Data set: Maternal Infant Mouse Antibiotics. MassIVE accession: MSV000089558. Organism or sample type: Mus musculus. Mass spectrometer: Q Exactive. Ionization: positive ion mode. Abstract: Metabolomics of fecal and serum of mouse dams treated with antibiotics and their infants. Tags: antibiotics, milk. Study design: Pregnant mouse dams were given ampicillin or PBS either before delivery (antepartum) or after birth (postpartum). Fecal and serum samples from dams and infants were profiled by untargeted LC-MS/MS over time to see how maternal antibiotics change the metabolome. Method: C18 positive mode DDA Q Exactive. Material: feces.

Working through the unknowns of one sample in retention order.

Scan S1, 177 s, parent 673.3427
mz:553.3030, h:100; mz:511.2855, h:119, annotation:C23H42N3NaO8+•; mz:364.2210, h:149, annotation:C17H31N3NaO4+; mz:343.1637, h:104, annotation:C17H24N2NaO4+; mz:319.1635, h:263, annotation:C15H24N2NaO4+; mz:301.1519, h:110; mz:300.1555, h:122, annotation:C13H22N3O5+; mz:282.1461, h:114; mz:267.1684, h:134, annotation:C12H24N2NaO3+; mz:263.1396, h:247, annotation:C14H19N2O3+; mz:246.0907, h:111; mz:244.1299, h:169, annotation:C10H18N3O4+; mz:240.1356, h:111, annotation:C14H19NNaO+; mz:213.1235, h:158, annotation:C10H17N2O3+; mz:206.0789, h:169, annotation:C9H13NNaO3+; mz:201.1226, h:155; mz:199.1079, h:175, annotation:C9H15N2O3+; mz:184.0734, h:152, annotation:C10H11NNaO+; mz:177.0549, h:146, annotation:C10H9O3+; mz:159.0919, h:141, annotation:C10H11N2+; mz:147.0765, h:98, annotation:C5H11N2O3+; mz:142.0630, h:153, annotation:C8H9NNa+; mz:138.0527, h:149, annotation:C5H9NNaO2+; mz:133.0861, h:273, annotation:C6H13O3+; mz:123.0802, h:97, annotation:C8H11O+; mz:120.0809, h:688, annotation:C8H10N+; mz:116.0709, h:667, annotation:C5H10NO2+; mz:111.0440, h:111, annotation:C6H7O2+; mz:110.0713, h:122, annotation:C5H8N3+; mz:89.0598, h:1000, annotation:C4H9O2+; mz:87.0441, h:189, annotation:C4H7O2+; mz:86.0967, h:931, annotation:C5H12N+; mz:84.0809, h:222, annotation:C5H10N+; mz:84.0446, h:99, annotation:C4H6NO+; mz:72.0811, h:248, annotation:C4H10N+; mz:70.0655, h:954, annotation:C4H8N+
Assignment: Tentative composition C32H50N4NaO10+. Estimated probability 0.52.

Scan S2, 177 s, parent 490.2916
mz:445.2343, h:260, annotation:C24H33N2O6+ loss of C2H7N; mz:295.2273, h:244, annotation:C18H31O3+; mz:293.2115, h:122, annotation:C18H29O3+; mz:279.2324, h:613, annotation:C18H31O2+; mz:277.2168, h:519, annotation:C18H29O2+; mz:275.2010, h:127, annotation:C18H27O2+; mz:267.1707, h:695, annotation:C14H23N2O3+; mz:251.1485, h:116; mz:250.1441, h:1000, annotation:C14H20NO3+; mz:189.1124, h:231, annotation:C9H17O4+; mz:163.1116, h:114, annotation:C11H15O+; mz:151.1120, h:120, annotation:C10H15O+; mz:147.1171, h:156, annotation:C11H15+; mz:145.0609, h:284, annotation:C5H9N2O3+; mz:137.0599, h:383, annotation:C8H9O2+; mz:135.1171, h:123, annotation:C10H15+; mz:135.0806, h:134, annotation:C9H11O+; mz:133.1013, h:166, annotation:C10H13+; mz:130.0654, h:315, annotation:C9H8N+; mz:125.0963, h:245, annotation:C8H13O+; mz:121.1013, h:170; mz:121.0650, h:122, annotation:C8H9O+; mz:120.0809, h:184, annotation:C8H10N+; mz:119.0857, h:136, annotation:C9H11+; mz:116.0708, h:232, annotation:C5H10NO2+; mz:109.1014, h:142, annotation:C8H13+; mz:107.0856, h:176, annotation:C8H11+; mz:105.0700, h:115, annotation:C8H9+; mz:95.0856, h:270, annotation:C7H11+; mz:93.0700, h:155, annotation:C7H9+; mz:89.0598, h:114; mz:86.0966, h:368, annotation:C5H12N+; mz:81.0701, h:328, annotation:C6H9+; mz:72.0812, h:601, annotation:C4H10N+; mz:70.0655, h:438, annotation:C4H8N+; mz:67.0546, h:126, annotation:C5H7+
Assignment: Tentative composition C26H40N3O6+. Estimated probability 0.54.

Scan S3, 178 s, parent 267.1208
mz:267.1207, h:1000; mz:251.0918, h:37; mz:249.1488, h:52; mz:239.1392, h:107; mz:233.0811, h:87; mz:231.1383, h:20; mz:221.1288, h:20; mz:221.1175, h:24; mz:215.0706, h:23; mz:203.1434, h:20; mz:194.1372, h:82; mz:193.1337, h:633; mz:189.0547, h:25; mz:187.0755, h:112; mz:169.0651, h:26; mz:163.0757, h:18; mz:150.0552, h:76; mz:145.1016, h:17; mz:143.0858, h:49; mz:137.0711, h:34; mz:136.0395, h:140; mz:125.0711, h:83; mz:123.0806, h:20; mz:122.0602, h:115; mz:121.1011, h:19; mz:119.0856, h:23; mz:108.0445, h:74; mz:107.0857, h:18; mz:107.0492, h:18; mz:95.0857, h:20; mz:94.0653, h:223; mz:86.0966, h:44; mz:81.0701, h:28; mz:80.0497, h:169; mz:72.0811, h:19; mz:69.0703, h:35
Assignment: The ion is C12H20NaO5+. Another ion of the same compound would help confirm this. Much of the strong signal is not assigned to this ion.

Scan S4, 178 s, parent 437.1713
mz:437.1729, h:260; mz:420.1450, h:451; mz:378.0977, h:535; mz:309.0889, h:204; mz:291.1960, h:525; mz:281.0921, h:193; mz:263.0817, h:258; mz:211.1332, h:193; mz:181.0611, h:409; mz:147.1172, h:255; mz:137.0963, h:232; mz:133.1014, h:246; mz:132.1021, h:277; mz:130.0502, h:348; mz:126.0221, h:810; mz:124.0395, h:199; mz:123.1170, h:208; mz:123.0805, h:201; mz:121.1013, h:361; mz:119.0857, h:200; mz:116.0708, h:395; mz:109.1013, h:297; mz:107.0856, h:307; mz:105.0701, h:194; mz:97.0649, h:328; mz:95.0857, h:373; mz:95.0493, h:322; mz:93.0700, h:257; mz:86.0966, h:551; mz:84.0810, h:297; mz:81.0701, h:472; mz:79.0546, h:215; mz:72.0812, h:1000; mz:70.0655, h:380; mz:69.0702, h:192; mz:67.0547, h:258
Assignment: Precursor loses NH3 to 420.1450, C3H9N to 378.0977. Low-mass fragments fit 147.1172 C11H15+, 137.0963 C9H13O+, 133.1014 C10H13+, 132.1021 C6H14NO2+, 130.0502 C5H8NO3+, 124.0395 C6H6NO2+, 123.1170 C9H15+, 123.0805 C8H11O+, 119.0857 C9H11+, 116.0708 C5H10NO2+, 109.1013 C8H13+, 107.0856 C8H11+, 105.0701 C8H9+, 97.0649 C6H9O+, 95.0857 C7H11+, 95.0493 C6H7O+, 93.0700 C7H9+, 86.0966 C5H12N+, 84.0810 C5H10N+, 81.0701 C6H9+, 79.0546 C6H7+, 72.0812 C4H10N+, 70.0655 C4H8N+, 69.0702 C5H9+, 67.0547 C5H7+. Commonly read as 86.0966 (leucine or isoleucine immonium), 84.0810 (lysine or pipecolate immonium), 70.0655 (proline immonium), though other structures fit. Formula candidates: C16H29N4O8S+ 0.16.

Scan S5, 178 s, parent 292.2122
mz:275.2010, h:87; mz:239.1645, h:204, annotation:C14H23O3+ loss of 2 H2O + NH3; mz:222.1573, h:55; mz:221.1539, h:354, annotation:C14H21O2+ loss of H9NO3; mz:203.1433, h:103, annotation:C14H19O+ loss of H11NO4; mz:193.1589, h:75, annotation:C13H21O+ loss of CH9NO4; mz:175.1483, h:140, annotation:C13H19+; mz:161.1327, h:113, annotation:C12H17+; mz:147.1170, h:57, annotation:C11H15+; mz:139.0755, h:90, annotation:C8H11O2+; mz:137.0963, h:74, annotation:C9H13O+; mz:133.1014, h:102, annotation:C10H13+; mz:123.0806, h:173, annotation:C8H11O+; mz:121.1014, h:57; mz:119.0857, h:142, annotation:C9H11+; mz:117.0548, h:355, annotation:C5H9O3+; mz:115.0391, h:242, annotation:C5H7O3+; mz:113.0599, h:99, annotation:C6H9O2+; mz:111.0806, h:60, annotation:C7H11O+; mz:109.1013, h:125, annotation:C8H13+; mz:107.0857, h:65, annotation:C8H11+; mz:105.0700, h:91, annotation:C8H9+; mz:99.0805, h:55, annotation:C6H11O+; mz:99.0442, h:1000, annotation:C5H7O2+; mz:97.0649, h:61, annotation:C6H9O+; mz:95.0856, h:190, annotation:C7H11+; mz:93.0700, h:100, annotation:C7H9+; mz:87.0442, h:238, annotation:C4H7O2+; mz:83.0857, h:85, annotation:C6H11+; mz:81.0701, h:177, annotation:C6H9+; mz:79.0545, h:67, annotation:C6H7+; mz:71.0859, h:57, annotation:C5H11+; mz:71.0495, h:409, annotation:C4H7O+; mz:69.0703, h:169, annotation:C5H9+; mz:67.0547, h:159, annotation:C5H7+; mz:55.0548, h:58, annotation:C4H7+
Assignment: Tentatively the lipid FA 14:1;O3 (C14H26O5, [M+NH4]+). Estimated probability 0.72.

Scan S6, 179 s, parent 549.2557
mz:263.1395, h:60, annotation:C14H19N2O3+; mz:146.0813, h:25; mz:126.0222, h:65; mz:121.0843, h:71; mz:120.0810, h:1000, annotation:C8H10N+; mz:116.0708, h:402, annotation:C5H10NO2+; mz:86.0966, h:159, annotation:C5H12N+; mz:70.0655, h:105, annotation:C4H8N+
Assignment: Tentative composition C26H37N4O9+. Estimated probability 0.76.

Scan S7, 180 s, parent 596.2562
mz:463.2707, h:60; mz:462.2677, h:143; mz:338.2562, h:103; mz:337.2530, h:390, annotation:C24H33O+; mz:320.2458, h:88; mz:319.2425, h:309, annotation:C24H31+; mz:227.1796, h:73, annotation:C17H23+; mz:227.1434, h:226, annotation:C16H19O+; mz:225.1643, h:73, annotation:C17H21+; mz:223.1482, h:60, annotation:C17H19+; mz:213.1640, h:116, annotation:C16H21+; mz:211.1484, h:87, annotation:C16H19+; mz:209.1328, h:334, annotation:C16H17+; mz:208.0640, h:189, annotation:C7H14NO4S+; mz:199.1483, h:156, annotation:C15H19+; mz:185.1327, h:63, annotation:C14H17+; mz:171.1173, h:62, annotation:C13H15+; mz:161.1327, h:120, annotation:C12H17+; mz:159.1171, h:244, annotation:C12H15+; mz:157.1015, h:85, annotation:C12H13+; mz:151.0392, h:77, annotation:C8H7O3+; mz:147.1170, h:84, annotation:C11H15+; mz:145.1013, h:109, annotation:C11H13+; mz:135.1169, h:61, annotation:C10H15+; mz:133.1013, h:106, annotation:C10H13+; mz:126.0221, h:1000, annotation:C2H8NO3S+; mz:121.1013, h:77; mz:119.0857, h:83, annotation:C9H11+; mz:109.1013, h:69, annotation:C8H13+; mz:107.0856, h:85, annotation:C8H11+; mz:105.0701, h:74, annotation:C8H9+; mz:95.0857, h:70, annotation:C7H11+; mz:86.0966, h:61, annotation:C5H12N+; mz:85.0650, h:66, annotation:C5H9O+; mz:81.0702, h:91, annotation:C6H9+; mz:70.0655, h:61, annotation:C4H8N+
Assignment: Tentatively 3-Sulfocholyltaurine, CC(CCC(=O)NCCS(=O)(=O)O)C1CCC2C3C(O)CC4CC(OS(=O)(=O)O)CCC4(C)C3CC(O)C12C or a related isomer (C26H45NO10S2, [M+H]+). Estimated probability 0.51.
Possible structures for C26H45NO10S2 [M+H]+ (probability): CC(CCC(=O)NCCS(=O)(=O)O)C1CCC2C3C(OS(=O)(=O)O)CC4CC(O)CCC4(C)C3CC(O)C12C 0.10 | 3-Sulfocholyltaurine, CC(CCC(=O)NCCS(=O)(=O)O)C1CCC2C3C(O)CC4CC(OS(=O)(=O)O)CCC4(C)C3CC(O)C12C 0.07 | none of these 0.83

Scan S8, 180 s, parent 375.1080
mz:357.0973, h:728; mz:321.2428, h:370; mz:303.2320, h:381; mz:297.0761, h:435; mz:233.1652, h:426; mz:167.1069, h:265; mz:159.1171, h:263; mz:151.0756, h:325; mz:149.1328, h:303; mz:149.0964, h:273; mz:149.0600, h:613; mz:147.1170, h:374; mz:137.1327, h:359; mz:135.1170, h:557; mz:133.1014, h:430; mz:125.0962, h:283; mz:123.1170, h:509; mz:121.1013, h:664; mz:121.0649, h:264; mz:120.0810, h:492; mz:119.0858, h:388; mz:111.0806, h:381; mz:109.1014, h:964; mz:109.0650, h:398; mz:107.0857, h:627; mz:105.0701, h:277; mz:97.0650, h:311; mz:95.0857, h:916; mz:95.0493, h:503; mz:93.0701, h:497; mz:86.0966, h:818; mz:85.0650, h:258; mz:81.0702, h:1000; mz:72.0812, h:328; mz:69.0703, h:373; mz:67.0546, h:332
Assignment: Precursor loses H2O to 357.0973. Low-mass fragments fit 167.1069 C10H15O2+, 159.1171 C12H15+, 151.0756 C9H11O2+, 149.1328 C11H17+, 149.0964 C10H13O+, 147.1170 C11H15+, 137.1327 C10H17+, 135.1170 C10H15+, 133.1014 C10H13+, 125.0962 C8H13O+, 123.1170 C9H15+, 121.0649 C8H9O+, 120.0810 C8H10N+, 119.0858 C9H11+, 111.0806 C7H11O+, 109.1014 C8H13+, 109.0650 C7H9O+, 107.0857 C8H11+, 105.0701 C8H9+, 97.0650 C6H9O+, 95.0857 C7H11+, 95.0493 C6H7O+, 93.0701 C7H9+, 86.0966 C5H12N+, 85.0650 C5H9O+, 81.0702 C6H9+, 72.0812 C4H10N+, 69.0703 C5H9+, 67.0546 C5H7+. Commonly read as 120.0810 (phenylalanine immonium), 86.0966 (leucine or isoleucine immonium), though other structures fit.

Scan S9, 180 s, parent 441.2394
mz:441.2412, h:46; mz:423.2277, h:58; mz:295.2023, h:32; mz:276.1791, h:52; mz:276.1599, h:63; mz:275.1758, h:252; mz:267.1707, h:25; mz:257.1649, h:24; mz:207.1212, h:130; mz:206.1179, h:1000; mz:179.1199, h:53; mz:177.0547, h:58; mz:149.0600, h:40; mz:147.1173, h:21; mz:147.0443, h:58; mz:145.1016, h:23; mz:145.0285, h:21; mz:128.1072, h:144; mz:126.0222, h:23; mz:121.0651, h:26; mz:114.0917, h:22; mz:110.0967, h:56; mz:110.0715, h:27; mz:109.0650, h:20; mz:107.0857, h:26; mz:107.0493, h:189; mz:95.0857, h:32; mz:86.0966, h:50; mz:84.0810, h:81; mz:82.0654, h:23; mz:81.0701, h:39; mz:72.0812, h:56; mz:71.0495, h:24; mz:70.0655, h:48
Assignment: Formula candidates: C25H33N2O5+ 0.62. The first would be C25H32N2O5 as [M+H]+. Under C25H33N2O5+: main product ions: 423.2277 C25H31N2O4+, 276.1599 C16H22NO3+, 275.1758 C16H23N2O2+, 206.1179 C12H16NO2+, 177.0547 C10H9O3+, 149.0600 C9H9O2+, 147.0443 C9H7O2+, 128.1072 C7H14NO+, 110.0967 C7H12N+, 107.0493 C7H7O+, 86.0966 C5H12N+, 84.0810 C5H10N+, 72.0812 C4H10N+, 70.0655 C4H8N+.

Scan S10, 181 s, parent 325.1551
mz:325.1548, h:233, annotation:C19H21N2O3+ (precursor); mz:291.1956, h:70; mz:289.1804, h:68; mz:182.1178, h:237, annotation:C10H16NO2+; mz:178.1059, h:94; mz:177.1025, h:795, annotation:C10H13N2O+; mz:175.1121, h:60, annotation:C12H15O+; mz:168.0657, h:207, annotation:C8H10NO3+; mz:161.0793, h:127; mz:160.0760, h:1000, annotation:C10H10NO+; mz:159.0920, h:781, annotation:C10H11N2+; mz:151.1121, h:72, annotation:C10H15O+; mz:147.1171, h:115, annotation:C11H15+; mz:145.1013, h:57, annotation:C11H13+; mz:135.1170, h:85, annotation:C10H15+; mz:133.1014, h:178, annotation:C10H13+; mz:132.1021, h:172, annotation:C6H14NO2+; mz:131.0858, h:90, annotation:C10H11+; mz:123.0806, h:75, annotation:C8H11O+; mz:121.1014, h:78; mz:119.0857, h:68, annotation:C9H11+; mz:116.0708, h:79, annotation:C5H10NO2+; mz:109.0650, h:75, annotation:C7H9O+; mz:107.0857, h:99, annotation:C8H11+; mz:107.0493, h:267, annotation:C7H7O+; mz:105.0701, h:85, annotation:C8H9+; mz:99.0806, h:64, annotation:C6H11O+; mz:97.0650, h:96, annotation:C6H9O+; mz:95.0856, h:103, annotation:C7H11+; mz:93.0700, h:111, annotation:C7H9+; mz:91.0544, h:68, annotation:C7H7+; mz:86.0966, h:222, annotation:C5H12N+; mz:81.0702, h:125, annotation:C6H9+; mz:79.0545, h:61, annotation:C6H7+; mz:69.0703, h:63, annotation:C5H9+; mz:67.0547, h:70, annotation:C5H7+
Assignment: [M+H]+ of C19H20N2O3; best candidate, uncertain: O=C(CCc1ccc(O)cc1)NCCc1c[nH]c2ccc(O)cc12. Estimated probability 0.55.
Possible structures for C19H20N2O3 [M+H]+ (probability): O=C(CCc1ccc(O)cc1)NCCc1c[nH]c2ccc(O)cc12 0.55 | none of these 0.45

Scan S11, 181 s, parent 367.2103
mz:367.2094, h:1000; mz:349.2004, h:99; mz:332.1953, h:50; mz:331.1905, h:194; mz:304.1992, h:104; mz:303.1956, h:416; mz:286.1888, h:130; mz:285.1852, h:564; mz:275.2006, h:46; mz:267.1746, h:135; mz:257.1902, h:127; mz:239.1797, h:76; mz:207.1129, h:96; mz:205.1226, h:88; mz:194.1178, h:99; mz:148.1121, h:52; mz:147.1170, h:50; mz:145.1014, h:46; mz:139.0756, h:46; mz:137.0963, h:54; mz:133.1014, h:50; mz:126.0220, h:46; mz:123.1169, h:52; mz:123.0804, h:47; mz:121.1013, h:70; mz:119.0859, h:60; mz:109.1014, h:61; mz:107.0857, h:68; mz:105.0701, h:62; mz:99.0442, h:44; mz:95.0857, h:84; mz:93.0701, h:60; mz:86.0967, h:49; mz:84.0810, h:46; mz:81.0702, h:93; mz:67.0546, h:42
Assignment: Precursor loses H2O to 349.2004. Low-mass fragments fit 148.1121 C10H14N+, 147.1170 C11H15+, 145.1014 C11H13+, 139.0756 C8H11O2+, 137.0963 C9H13O+, 133.1014 C10H13+, 123.1169 C9H15+, 123.0804 C8H11O+, 119.0859 C9H11+, 109.1014 C8H13+, 107.0857 C8H11+, 105.0701 C8H9+, 99.0442 C5H7O2+, 95.0857 C7H11+, 93.0701 C7H9+, 86.0967 C5H12N+, 84.0810 C5H10N+, 81.0702 C6H9+, 67.0546 C5H7+.

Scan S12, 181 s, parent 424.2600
mz:424.2603, h:149, annotation:C25H34N3O3+ (precursor); mz:371.2582, h:122, annotation:C22H33N3O2+•; mz:353.2486, h:181, annotation:C24H33O2+ loss of CHN3O; mz:309.2066, h:92; mz:291.1962, h:153, annotation:C18H27O3+; mz:289.1801, h:160, annotation:C18H25O3+; mz:235.1338, h:108, annotation:C14H19O3+; mz:188.1072, h:446, annotation:C12H14NO+; mz:179.1197, h:93; mz:166.0867, h:93, annotation:C9H12NO2+; mz:165.1277, h:1000, annotation:C11H17O+; mz:161.0962, h:95, annotation:C11H13O+; mz:149.0965, h:108, annotation:C10H13O+; mz:147.1171, h:93, annotation:C11H15+; mz:145.1015, h:145, annotation:C11H13+; mz:139.0757, h:112, annotation:C8H11O2+; mz:133.1014, h:146, annotation:C10H13+; mz:131.0494, h:206, annotation:C9H7O+; mz:126.0221, h:117; mz:123.0806, h:113, annotation:C8H11O+; mz:121.1013, h:150; mz:121.0651, h:117, annotation:C8H9O+; mz:120.0810, h:201, annotation:C8H10N+; mz:119.0857, h:141, annotation:C9H11+; mz:109.1014, h:159, annotation:C8H13+; mz:109.0649, h:101, annotation:C7H9O+; mz:107.0857, h:148, annotation:C8H11+; mz:97.0650, h:96, annotation:C6H9O+; mz:95.0856, h:208, annotation:C7H11+; mz:93.0701, h:138, annotation:C7H9+; mz:86.0967, h:457, annotation:C5H12N+; mz:84.0810, h:113, annotation:C5H10N+; mz:81.0702, h:196, annotation:C6H9+; mz:72.0812, h:242, annotation:C4H10N+; mz:70.0655, h:99, annotation:C4H8N+; mz:67.0546, h:108, annotation:C5H7+
Assignment: Likely formula C25H33N3O3 ([M+H]+, ion C25H34N3O3+). A better scan would help confirm this. Estimated probability 0.87.

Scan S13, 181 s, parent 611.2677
mz:514.2836, h:129, annotation:C26H44NO7S+ loss of H3NO3S; mz:496.2729, h:53; mz:479.2662, h:106; mz:478.2629, h:396; mz:461.2559, h:92; mz:460.2522, h:287; mz:378.1737, h:51; mz:354.2514, h:41; mz:353.2482, h:154; mz:336.2407, h:241; mz:335.2374, h:891; mz:318.2299, h:60; mz:317.2269, h:240; mz:253.1591, h:164; mz:243.1746, h:44, annotation:C17H23O+; mz:235.1484, h:153; mz:229.1592, h:66, annotation:C16H21O+; mz:227.1433, h:244, annotation:C16H19O+; mz:225.1642, h:71, annotation:C17H21+; mz:223.1484, h:44; mz:211.1485, h:52, annotation:C16H19+; mz:209.1329, h:148; mz:208.0641, h:385, annotation:C7H14NO4S+; mz:199.1483, h:111, annotation:C15H19+; mz:197.1325, h:59, annotation:C15H17+; mz:185.1328, h:47, annotation:C14H17+; mz:183.1170, h:55, annotation:C14H15+; mz:159.1172, h:60, annotation:C12H15+; mz:157.1015, h:66, annotation:C12H13+; mz:145.1014, h:43, annotation:C11H13+; mz:126.0222, h:1000, annotation:C2H8NO3S+; mz:121.1013, h:47; mz:95.0857, h:56, annotation:C7H11+; mz:86.0966, h:43, annotation:C5H12N+; mz:85.0650, h:46, annotation:C5H9O+; mz:70.0655, h:90, annotation:C4H8N+
Assignment: Likely formula C26H43NO10S2 ([M+NH4]+, ion C26H47N2O10S2+). Estimated probability 0.83.

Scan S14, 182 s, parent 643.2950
mz:398.2056, h:146, annotation:C20H29N3NaO4+; mz:367.2085, h:99; mz:353.1693, h:90, annotation:C15H26N2NaO6+; mz:301.1534, h:150, annotation:C15H22N2NaO3+; mz:295.9343, h:87; mz:293.1489, h:86; mz:291.0611, h:80, annotation:C13H11N2O6+; mz:286.0907, h:106, annotation:C10H17NNaO7+; mz:272.1312, h:81; mz:263.1394, h:92, annotation:C14H19N2O3+; mz:213.1227, h:100, annotation:C10H17N2O3+; mz:206.1180, h:111, annotation:C12H16NO2+; mz:195.0651, h:115; mz:191.0704, h:197, annotation:C11H11O3+; mz:181.0498, h:131, annotation:C9H9O4+; mz:179.1197, h:106; mz:177.0549, h:238, annotation:C10H9O3+; mz:167.0703, h:267, annotation:C9H11O3+; mz:145.1017, h:90, annotation:C11H13+; mz:138.0529, h:81, annotation:C5H9NNaO2+; mz:137.0600, h:288, annotation:C8H9O2+; mz:130.0652, h:95, annotation:C9H8N+; mz:125.0961, h:97, annotation:C8H13O+; mz:123.0807, h:101, annotation:C8H11O+; mz:121.0654, h:150, annotation:C8H9O+; mz:120.0811, h:476, annotation:C8H10N+; mz:116.0708, h:492, annotation:C5H10NO2+; mz:107.0857, h:147, annotation:C8H11+; mz:107.0492, h:152, annotation:C7H7O+; mz:105.0698, h:116, annotation:C8H9+; mz:93.0700, h:110, annotation:C7H9+; mz:86.0966, h:633, annotation:C5H12N+; mz:84.0810, h:227, annotation:C5H10N+; mz:74.0604, h:89, annotation:C3H8NO+; mz:72.0811, h:396, annotation:C4H10N+; mz:70.0655, h:1000, annotation:C4H8N+
Assignment: Likely formula C30H44N4O10 ([M+Na]+, ion C30H44N4NaO10+). Another ion of the same compound would help confirm this. Estimated probability 0.76.

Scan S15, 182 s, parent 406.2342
mz:355.1182, h:72; mz:327.1232, h:58; mz:291.1959, h:40, annotation:C18H27O3+; mz:289.1803, h:43, annotation:C18H25O3+; mz:279.1706, h:34; mz:241.1549, h:174, annotation:C12H21N2O3+; mz:219.0653, h:55, annotation:C12H11O4+; mz:214.1634, h:100; mz:213.1600, h:1000, annotation:C11H21N2O2+; mz:197.1285, h:86, annotation:C10H17N2O2+; mz:196.1332, h:43, annotation:C11H18NO2+; mz:169.1337, h:433, annotation:C9H17N2O+; mz:168.1385, h:41, annotation:C10H18NO+; mz:147.1171, h:35; mz:137.0964, h:36; mz:137.0599, h:127, annotation:C8H9O2+; mz:127.0867, h:89, annotation:C6H11N2O+; mz:126.1279, h:80, annotation:C8H16N+; mz:124.1123, h:37; mz:123.1169, h:44, annotation:C9H15+; mz:121.1013, h:42; mz:120.0809, h:55, annotation:C8H10N+; mz:112.1122, h:208, annotation:C7H14N+; mz:109.1013, h:60, annotation:C8H13+; mz:109.0650, h:46, annotation:C7H9O+; mz:107.0856, h:38; mz:101.0711, h:39; mz:100.0758, h:112, annotation:C5H10NO+; mz:95.0856, h:59, annotation:C7H11+; mz:93.0700, h:46, annotation:C7H9+; mz:86.0966, h:417, annotation:C5H12N+; mz:84.0810, h:67, annotation:C5H10N+; mz:84.0446, h:40, annotation:C4H6NO+; mz:81.0701, h:61, annotation:C6H9+; mz:70.0655, h:90, annotation:C4H8N+; mz:69.0703, h:47, annotation:C5H9+
Assignment: Likely formula C21H31N3O5 ([M+H]+, ion C21H32N3O5+). Estimated probability 0.77.
